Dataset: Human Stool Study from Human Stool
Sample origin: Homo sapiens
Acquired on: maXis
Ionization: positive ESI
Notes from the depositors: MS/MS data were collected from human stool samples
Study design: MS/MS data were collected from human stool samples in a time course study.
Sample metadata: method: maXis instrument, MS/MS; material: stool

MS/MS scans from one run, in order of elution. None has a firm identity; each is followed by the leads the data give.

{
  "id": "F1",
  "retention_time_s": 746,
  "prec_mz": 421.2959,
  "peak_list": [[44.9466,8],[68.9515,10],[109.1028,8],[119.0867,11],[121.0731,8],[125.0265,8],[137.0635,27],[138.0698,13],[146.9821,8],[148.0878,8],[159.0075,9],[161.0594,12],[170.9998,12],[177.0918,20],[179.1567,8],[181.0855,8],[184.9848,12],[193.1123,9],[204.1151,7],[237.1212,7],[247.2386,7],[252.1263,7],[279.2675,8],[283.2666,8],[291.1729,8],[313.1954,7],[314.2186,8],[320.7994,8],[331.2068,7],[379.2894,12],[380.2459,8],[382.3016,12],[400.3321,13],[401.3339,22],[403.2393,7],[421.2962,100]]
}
Precursor loses C2H2O to 379.2894. Small ions: 109.1028 C8H13+.

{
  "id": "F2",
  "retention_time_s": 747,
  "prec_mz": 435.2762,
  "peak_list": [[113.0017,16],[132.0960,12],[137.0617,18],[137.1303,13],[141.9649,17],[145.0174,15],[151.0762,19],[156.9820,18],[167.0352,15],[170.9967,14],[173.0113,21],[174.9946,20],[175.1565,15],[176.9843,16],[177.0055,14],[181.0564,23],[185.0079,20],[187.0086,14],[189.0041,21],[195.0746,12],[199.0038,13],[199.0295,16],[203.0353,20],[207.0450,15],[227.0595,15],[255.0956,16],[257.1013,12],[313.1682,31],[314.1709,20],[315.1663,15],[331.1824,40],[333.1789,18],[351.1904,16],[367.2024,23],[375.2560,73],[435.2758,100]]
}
Tentative composition C23H40NaO6+. This scan alone may not settle the call.

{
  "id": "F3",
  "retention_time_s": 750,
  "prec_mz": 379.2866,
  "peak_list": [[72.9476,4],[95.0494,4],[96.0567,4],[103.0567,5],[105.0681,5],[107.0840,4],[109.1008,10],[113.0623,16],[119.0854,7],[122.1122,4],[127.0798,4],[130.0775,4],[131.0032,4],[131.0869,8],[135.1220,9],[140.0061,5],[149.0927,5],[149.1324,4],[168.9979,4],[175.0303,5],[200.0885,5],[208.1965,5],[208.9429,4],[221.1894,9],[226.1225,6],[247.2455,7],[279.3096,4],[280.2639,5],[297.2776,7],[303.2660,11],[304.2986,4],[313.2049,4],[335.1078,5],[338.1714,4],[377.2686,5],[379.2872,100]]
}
Tentative composition C23H39O4+. This scan alone may not settle the call.

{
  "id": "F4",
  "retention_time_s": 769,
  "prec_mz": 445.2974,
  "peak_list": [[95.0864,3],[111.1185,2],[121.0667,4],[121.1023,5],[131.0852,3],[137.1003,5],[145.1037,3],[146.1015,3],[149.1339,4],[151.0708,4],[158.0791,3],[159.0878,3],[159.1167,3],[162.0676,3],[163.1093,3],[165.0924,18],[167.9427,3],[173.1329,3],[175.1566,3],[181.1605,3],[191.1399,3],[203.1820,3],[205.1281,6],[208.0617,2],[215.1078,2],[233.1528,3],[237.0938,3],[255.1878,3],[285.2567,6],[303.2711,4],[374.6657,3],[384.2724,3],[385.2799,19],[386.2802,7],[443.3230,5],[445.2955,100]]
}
Precursor loses C2H4O2 to 385.2799. Small ions: 149.1339 C11H17+, 121.1023 C9H13+, 111.1185 C8H15+, 95.0864 C7H11+.

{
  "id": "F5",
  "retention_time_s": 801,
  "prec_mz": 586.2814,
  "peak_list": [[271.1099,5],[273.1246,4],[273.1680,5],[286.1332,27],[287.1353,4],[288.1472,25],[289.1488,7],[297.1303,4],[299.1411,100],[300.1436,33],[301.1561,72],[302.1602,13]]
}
Tentative formulas, best first: C35H40NO7+, score 0.11.

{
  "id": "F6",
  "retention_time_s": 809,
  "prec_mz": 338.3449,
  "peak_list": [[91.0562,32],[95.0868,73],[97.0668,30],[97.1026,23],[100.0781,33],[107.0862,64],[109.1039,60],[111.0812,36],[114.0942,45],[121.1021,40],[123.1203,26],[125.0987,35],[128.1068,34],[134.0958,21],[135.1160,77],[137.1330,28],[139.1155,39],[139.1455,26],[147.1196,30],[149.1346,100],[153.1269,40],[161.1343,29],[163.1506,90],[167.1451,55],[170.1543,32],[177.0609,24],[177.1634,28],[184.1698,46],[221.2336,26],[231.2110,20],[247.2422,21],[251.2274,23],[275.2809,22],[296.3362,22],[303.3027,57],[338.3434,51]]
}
Ion formula C22H44NO+; adduct and structure open. This scan alone may not settle the call. Much of the strong signal is not assigned to this ion.

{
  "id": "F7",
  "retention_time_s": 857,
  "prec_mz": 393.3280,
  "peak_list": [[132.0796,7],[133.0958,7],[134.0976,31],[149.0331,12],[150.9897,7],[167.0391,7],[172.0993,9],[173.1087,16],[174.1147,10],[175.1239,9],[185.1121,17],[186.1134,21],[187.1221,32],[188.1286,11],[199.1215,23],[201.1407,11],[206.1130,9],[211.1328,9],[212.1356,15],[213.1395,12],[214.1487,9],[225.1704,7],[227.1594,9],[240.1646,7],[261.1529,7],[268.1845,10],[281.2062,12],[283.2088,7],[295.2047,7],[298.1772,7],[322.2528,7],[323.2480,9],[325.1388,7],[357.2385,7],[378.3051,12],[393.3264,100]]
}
Small ions: 133.0958 C5H13N2O2+.

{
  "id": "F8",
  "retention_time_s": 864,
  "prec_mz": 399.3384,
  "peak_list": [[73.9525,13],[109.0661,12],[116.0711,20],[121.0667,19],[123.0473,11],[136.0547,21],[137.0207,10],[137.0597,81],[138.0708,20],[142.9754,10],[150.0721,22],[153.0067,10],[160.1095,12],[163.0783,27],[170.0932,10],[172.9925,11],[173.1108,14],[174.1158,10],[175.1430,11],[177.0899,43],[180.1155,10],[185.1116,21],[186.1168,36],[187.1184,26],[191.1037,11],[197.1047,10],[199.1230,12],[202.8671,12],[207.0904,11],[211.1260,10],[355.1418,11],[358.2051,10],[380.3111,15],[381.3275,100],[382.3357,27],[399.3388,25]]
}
Precursor loses H2O to 381.3275. Small ions: 116.0711 C5H10NO2+.

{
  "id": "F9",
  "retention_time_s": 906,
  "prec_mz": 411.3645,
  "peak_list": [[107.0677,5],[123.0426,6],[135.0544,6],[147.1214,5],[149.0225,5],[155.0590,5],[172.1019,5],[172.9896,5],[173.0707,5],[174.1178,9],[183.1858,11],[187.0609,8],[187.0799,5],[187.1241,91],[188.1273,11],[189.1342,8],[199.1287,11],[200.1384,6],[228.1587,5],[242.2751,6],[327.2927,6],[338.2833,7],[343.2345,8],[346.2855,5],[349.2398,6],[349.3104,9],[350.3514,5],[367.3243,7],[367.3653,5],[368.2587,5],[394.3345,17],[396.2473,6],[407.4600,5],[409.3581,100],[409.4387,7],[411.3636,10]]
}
Tentative formulas, best first: C23H47N4O2+, score 0.46.
